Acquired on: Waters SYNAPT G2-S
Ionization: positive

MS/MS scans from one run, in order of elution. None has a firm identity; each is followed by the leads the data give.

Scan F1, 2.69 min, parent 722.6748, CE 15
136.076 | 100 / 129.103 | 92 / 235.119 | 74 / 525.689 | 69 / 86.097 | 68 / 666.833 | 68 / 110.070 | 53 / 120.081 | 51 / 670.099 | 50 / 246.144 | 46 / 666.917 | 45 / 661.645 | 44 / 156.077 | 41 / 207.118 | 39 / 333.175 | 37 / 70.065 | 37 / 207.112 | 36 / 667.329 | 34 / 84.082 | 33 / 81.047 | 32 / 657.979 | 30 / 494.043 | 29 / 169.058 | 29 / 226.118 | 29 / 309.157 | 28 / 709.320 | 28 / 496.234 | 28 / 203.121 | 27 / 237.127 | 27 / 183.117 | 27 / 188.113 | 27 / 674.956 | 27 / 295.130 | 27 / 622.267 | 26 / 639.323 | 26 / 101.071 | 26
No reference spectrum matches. No formula scored well. The spectrum may be mixed.

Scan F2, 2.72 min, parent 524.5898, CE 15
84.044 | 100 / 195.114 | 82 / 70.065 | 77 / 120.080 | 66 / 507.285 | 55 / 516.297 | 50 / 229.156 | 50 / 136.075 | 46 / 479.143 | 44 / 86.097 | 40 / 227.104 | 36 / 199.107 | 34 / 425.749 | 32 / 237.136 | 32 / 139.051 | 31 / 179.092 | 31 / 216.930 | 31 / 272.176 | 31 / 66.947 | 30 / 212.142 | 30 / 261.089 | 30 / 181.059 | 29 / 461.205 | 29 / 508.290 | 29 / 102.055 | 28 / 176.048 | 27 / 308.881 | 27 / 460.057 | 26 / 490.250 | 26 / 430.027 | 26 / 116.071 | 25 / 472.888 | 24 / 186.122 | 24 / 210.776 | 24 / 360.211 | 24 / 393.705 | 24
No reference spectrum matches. No formula scored well. The spectrum may be mixed.

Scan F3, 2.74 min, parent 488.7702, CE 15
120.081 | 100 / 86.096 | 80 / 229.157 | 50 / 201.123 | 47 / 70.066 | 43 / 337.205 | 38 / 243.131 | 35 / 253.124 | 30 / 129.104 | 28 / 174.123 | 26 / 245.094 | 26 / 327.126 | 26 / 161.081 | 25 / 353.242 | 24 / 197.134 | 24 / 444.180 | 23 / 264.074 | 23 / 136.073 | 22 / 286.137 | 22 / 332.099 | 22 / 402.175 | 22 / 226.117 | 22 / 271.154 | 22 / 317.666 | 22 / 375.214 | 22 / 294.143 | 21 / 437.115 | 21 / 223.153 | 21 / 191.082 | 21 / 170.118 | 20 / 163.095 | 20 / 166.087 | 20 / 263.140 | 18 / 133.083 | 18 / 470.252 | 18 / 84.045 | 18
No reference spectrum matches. No formula scored well. The spectrum may be mixed.
